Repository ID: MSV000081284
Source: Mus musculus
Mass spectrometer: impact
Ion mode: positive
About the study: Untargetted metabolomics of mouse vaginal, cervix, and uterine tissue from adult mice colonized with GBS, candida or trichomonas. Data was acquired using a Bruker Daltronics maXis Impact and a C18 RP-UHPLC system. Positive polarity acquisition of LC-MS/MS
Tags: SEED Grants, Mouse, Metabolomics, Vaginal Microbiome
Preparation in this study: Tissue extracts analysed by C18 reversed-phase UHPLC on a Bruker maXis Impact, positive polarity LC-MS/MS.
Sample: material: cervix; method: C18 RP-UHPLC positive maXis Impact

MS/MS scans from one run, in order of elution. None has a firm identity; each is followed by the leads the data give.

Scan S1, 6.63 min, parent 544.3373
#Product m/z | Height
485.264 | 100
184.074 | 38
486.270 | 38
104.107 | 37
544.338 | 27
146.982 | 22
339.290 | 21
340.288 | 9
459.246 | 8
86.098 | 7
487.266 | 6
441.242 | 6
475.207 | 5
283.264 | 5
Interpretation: Ion formula C26H52NNaO7P+; adduct and structure open.

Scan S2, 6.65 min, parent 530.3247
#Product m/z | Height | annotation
389.307 | 100 | C25H41O3+
390.311 | 25 | 
358.312 | 19 | C24H40NO+
119.087 | 9 | C9H11+
216.062 | 9 | 
107.087 | 8 | 
105.070 | 8 | C8H9+
359.314 | 8 | 
79.055 | 7 | C6H7+
315.268 | 7 | 
93.071 | 6 | C7H9+
98.986 | 6 | 
391.309 | 5 | 
159.118 | 5 | C12H15+
184.077 | 5 | C12H10NO+
175.151 | 5 | 
131.087 | 5 | 
389.242 | 4 | 
91.054 | 4 | C7H7+
95.084 | 4 | 
81.071 | 4 | C6H9+
173.020 | 4 | 
146.982 | 4 | 
145.104 | 3 | 
Interpretation: Likely the lipid LPE 22:4 (C27H48NO7P, [M+H]+).

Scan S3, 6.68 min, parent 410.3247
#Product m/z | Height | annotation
410.325 | 100 | C22H45NNaO4+ (precursor)
132.103 | 76 | C6H14NO2+
133.105 | 5 | 
114.091 | 4 | C6H12NO+
Interpretation: Likely formula C22H45NO4 ([M+Na]+, ion C22H45NNaO4+).
Chance of each structure for C22H45NO4 [M+Na]+: 46% 2-[bis(2-hydroxyethyl)amino]ethyl hexadecanoate, CCCCCCCCCCCCCCCC(=O)OCCN(CCO)CCO | 54% not listed

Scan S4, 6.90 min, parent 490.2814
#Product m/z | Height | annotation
410.325 | 100 | C22H45NNaO4+
411.329 | 28 | 
132.102 | 22 | C6H14NO2+
283.265 | 14 | C18H35O2+
370.334 | 4 | 
284.267 | 4 | 
412.329 | 4 | 
Interpretation: Likely formula C22H45NO7S ([M+Na]+, ion C22H45NNaO7S+).
Chance of each structure for C22H45NO7S [M+Na]+: 20% CCCCCCCCCCCCCCCC(=O)OCCN(CCO)CCOS(=O)(=O)O (in silico) | 80% not listed

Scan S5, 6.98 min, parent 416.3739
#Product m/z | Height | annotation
297.279 | 100 | C19H37O2+
298.283 | 20 | 
416.376 | 11 | C24H50NO4+ (precursor)
Interpretation: Best ion formula, uncertain: C24H50NO4+.
Chance of each structure for C24H50NO4 [M]+: 11% CCCCCCCCCCCCCCCCC(=O)OCC[N+](C)(CCO)CCO (in silico) | 89% not listed

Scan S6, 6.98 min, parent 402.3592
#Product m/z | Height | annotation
283.265 | 100 | C18H35O2+
284.268 | 20 | 
297.281 | 13 | C19H37O2+
132.102 | 9 | C6H14NO2+
402.355 | 8 | C23H48NO4+ (precursor)
298.288 | 4 | 
400.339 | 4 | 
140.037 | 3 | 
Interpretation: [M]+ of C23H48NO4; a weak lead is 2-hexadecanoyloxyethyl-bis(2-hydroxyethyl)-methylazanium, CCCCCCCCCCCCCCCC(=O)OCC[N+](C)(CCO)CCO or something close to it.
Chance of each structure: 69% 2-hexadecanoyloxyethyl-bis(2-hydroxyethyl)-methylazanium, CCCCCCCCCCCCCCCC(=O)OCC[N+](C)(CCO)CCO as [M]+ | 3% 2-[2-[2-(methylamino)ethoxy]ethoxy]ethyl hexadecanoate, CCCCCCCCCCCCCCCC(=O)OCCOCCOCCNC as [M+H]+ | 28% not listed

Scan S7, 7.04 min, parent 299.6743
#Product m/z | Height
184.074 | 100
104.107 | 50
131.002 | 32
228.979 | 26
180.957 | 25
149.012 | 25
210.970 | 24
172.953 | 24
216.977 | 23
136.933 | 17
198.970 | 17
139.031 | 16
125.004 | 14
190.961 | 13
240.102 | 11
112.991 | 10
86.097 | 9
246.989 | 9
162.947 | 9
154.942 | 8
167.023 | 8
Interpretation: By mass alone: 86.097 C5H12N+.

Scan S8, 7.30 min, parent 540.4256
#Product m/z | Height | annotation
340.322 | 100 | C21H42NO2+
540.427 | 28 | C31H58NO6+ (precursor)
283.263 | 26 | 
341.324 | 22 | 
123.117 | 20 | C9H15+
102.092 | 9 | C5H12NO+
284.268 | 8 | 
366.338 | 6 | C23H44NO2+
184.075 | 5 | 
342.329 | 4 | 
81.070 | 3 | 
Interpretation: Likely formula C31H57NO6 ([M+H]+, ion C31H58NO6+).
Chance of each structure for C31H57NO6 [M+H]+: 23% CCCCCCCCCCCCCCCC(=O)OCCN1C(C)(C)CC(OC(=O)CCC(=O)O)CC1(C)C (in silico) | 77% not listed

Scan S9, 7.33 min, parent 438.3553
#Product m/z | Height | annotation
438.355 | 100 | C24H49NNaO4+ (precursor)
132.102 | 75 | C6H14NO2+
133.106 | 5 | 
98.984 | 4 | 
183.040 | 4 | 
114.091 | 3 | C6H12NO+
313.275 | 3 | C19H37O3+
340.325 | 3 | 
155.011 | 2 | 
Interpretation: Likely formula C24H49NO4 ([M+Na]+, ion C24H49NNaO4+).
Chance of each structure for C24H49NO4 [M+Na]+: 46% CCCCCCCCCCCCCCCCCC(=O)OCCN(CCO)CCO | 54% not listed

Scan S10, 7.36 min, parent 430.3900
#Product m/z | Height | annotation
311.295 | 100 | C20H39O2+
312.299 | 23 | 
430.389 | 12 | C25H52NO4+ (precursor)
Interpretation: [M]+ of C25H52NO4; a weak lead is bis(2-hydroxyethyl)-methyl-(2-octadecanoyloxyethyl)azanium, CCCCCCCCCCCCCCCCCC(=O)OCC[N+](C)(CCO)CCO or something close to it.
Chance of each structure: 62% bis(2-hydroxyethyl)-methyl-(2-octadecanoyloxyethyl)azanium, CCCCCCCCCCCCCCCCCC(=O)OCC[N+](C)(CCO)CCO as [M]+ | 4% 2-(2-prop-2-enoxyethoxy)ethyl octadecanoate, C=CCOCCOCCOC(=O)CCCCCCCCCCCCCCCCC as [M+NH4]+ | 3% 2-[2-[2-(methylamino)ethoxy]ethoxy]ethyl octadecanoate, CCCCCCCCCCCCCCCCCC(=O)OCCOCCOCCNC as [M+H]+ | 31% not listed

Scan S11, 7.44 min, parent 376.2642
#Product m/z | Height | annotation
145.102 | 100 | C11H13+
159.118 | 75 | C12H15+
119.086 | 58 | C9H11+
131.086 | 35 | C10H11+
86.060 | 29 | C4H8NO+
117.069 | 25 | 
376.266 | 20 | C26H34NO+ (precursor)
157.102 | 17 | C12H13+
185.132 | 16 | 
146.106 | 12 | 
143.086 | 10 | C11H11+
98.061 | 9 | C5H8NO+
160.120 | 7 | 
249.164 | 7 | C19H21+
120.088 | 6 | 
230.152 | 6 | 
171.119 | 5 | 
132.091 | 5 | 
144.089 | 4 | 
270.184 | 4 | 
129.069 | 3 | 
118.070 | 3 | 
Interpretation: Likely formula C26H33NO ([M+H]+, ion C26H34NO+).

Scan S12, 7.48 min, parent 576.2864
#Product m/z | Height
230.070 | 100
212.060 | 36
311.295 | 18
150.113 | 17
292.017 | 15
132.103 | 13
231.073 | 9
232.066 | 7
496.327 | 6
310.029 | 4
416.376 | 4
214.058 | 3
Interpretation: By mass alone: 150.113 C6H16NO3+, 132.103 C6H14NO2+.

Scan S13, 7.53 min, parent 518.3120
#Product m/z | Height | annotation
438.356 | 100 | C24H49NNaO4+
439.359 | 29 | 
132.102 | 16 | C6H14NO2+
311.294 | 11 | 
440.362 | 4 | 
398.364 | 3 | 
Interpretation: Likely formula C24H49NO7S ([M+Na]+, ion C24H49NNaO7S+).
Chance of each structure for C24H49NO7S [M+Na]+: 21% CCCCCCCCCCCCCCCCCC(=O)OCCN(CCO)CCOS(=O)(=O)O (in silico) | 79% not listed

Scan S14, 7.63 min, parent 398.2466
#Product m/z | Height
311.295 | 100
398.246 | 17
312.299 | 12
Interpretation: Ion formula C26H33NNaO+; adduct and structure open. Another ion of the same compound would help confirm this. Some main peaks are unassigned, so the spectrum may be mixed.

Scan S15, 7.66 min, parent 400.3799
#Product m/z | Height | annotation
311.295 | 100 | C20H39O2+
312.298 | 26 | 
400.378 | 8 | C24H50NO3+ (precursor)
398.246 | 7 | 
Interpretation: Best ion formula, uncertain: C24H50NO3+.
Chance of each structure for C24H50NO3 [M]+: 45% 2-hydroxyethyl-dimethyl-(2-octadecanoyloxyethyl)azanium, CCCCCCCCCCCCCCCCCC(=O)OCC[N+](C)(C)CCO | 55% not listed

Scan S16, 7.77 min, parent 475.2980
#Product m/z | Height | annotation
307.110 | 100 | C16H20O4P+
363.173 | 76 | C20H28O4P+
251.047 | 69 | 
364.177 | 20 | 
308.114 | 14 | 
419.234 | 8 | 
311.293 | 8 | 
252.049 | 7 | 
312.300 | 4 | 
147.119 | 3 | 
Interpretation: Likely formula C28H43O4P ([M+H]+, ion C28H44O4P+).
Chance of each structure for C28H43O4P [M+H]+: 30% bis(2,4-ditert-butylphenyl) hydrogen phosphate, CC(C)(C)c1ccc(OP(=O)(O)Oc2ccc(C(C)(C)C)cc2C(C)(C)C)c(C(C)(C)C)c1 | 7% bis(2,6-ditert-butylphenyl) hydrogen phosphate, CC(C)(C)c1cccc(C(C)(C)C)c1OP(=O)(O)Oc1c(C(C)(C)C)cccc1C(C)(C)C | 4% CC(C)(C)CC(C)(C)c1ccc(OP(=O)(O)Oc2ccc(C(C)(C)CC(C)(C)C)cc2)cc1 | 3% bis(3,5-ditert-butylphenyl) hydrogen phosphate, CC(C)(C)c1cc(OP(=O)(O)Oc2cc(C(C)(C)C)cc(C(C)(C)C)c2)cc(C(C)(C)C)c1 | 56% not listed

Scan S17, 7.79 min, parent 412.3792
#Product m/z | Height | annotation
311.295 | 100 | C20H39O2+
312.298 | 22 | 
412.379 | 12 | C25H50NO3+ (precursor)
Interpretation: Best ion formula, uncertain: C25H50NO3+.
Chance of each structure for C25H50NO3 [M]+: 24% 2-(4-methylmorpholin-4-ium-4-yl)ethyl octadecanoate, CCCCCCCCCCCCCCCCCC(=O)OCC[N+]1(C)CCOCC1 | 76% not listed

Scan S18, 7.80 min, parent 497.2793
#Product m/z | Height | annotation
497.280 | 100 | C24H41N4O5S+ (precursor)
441.218 | 26 | C20H33N4O5S+
442.223 | 11 | 
322.347 | 10 | 
90.978 | 9 | 
230.072 | 7 | C15H8N3+
226.952 | 7 | 
184.076 | 6 | 
495.315 | 6 | 
158.964 | 6 | C4HNO4S+•
283.264 | 5 | C18H35O2+
323.345 | 5 | 
Interpretation: [M+H]+ of C24H40N4O5S; best candidate, uncertain: Cc1c(C)c(S(=O)(=O)NC(N)=NCCCC(N)C(=O)OC(C)(C)C)c(C)c2c1OC(C)(C)CC2. This scan alone may not settle the call.
Chance of each structure for C24H40N4O5S [M+H]+: 53% Cc1c(C)c(S(=O)(=O)NC(N)=NCCCC(N)C(=O)OC(C)(C)C)c(C)c2c1OC(C)(C)CC2 | 47% not listed

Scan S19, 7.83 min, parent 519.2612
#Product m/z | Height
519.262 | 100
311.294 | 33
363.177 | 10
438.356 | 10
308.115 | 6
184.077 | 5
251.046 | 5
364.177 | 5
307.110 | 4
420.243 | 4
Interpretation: Best ion formula, uncertain: C32H36N2NaO3+. Another ion of the same compound would help confirm this.
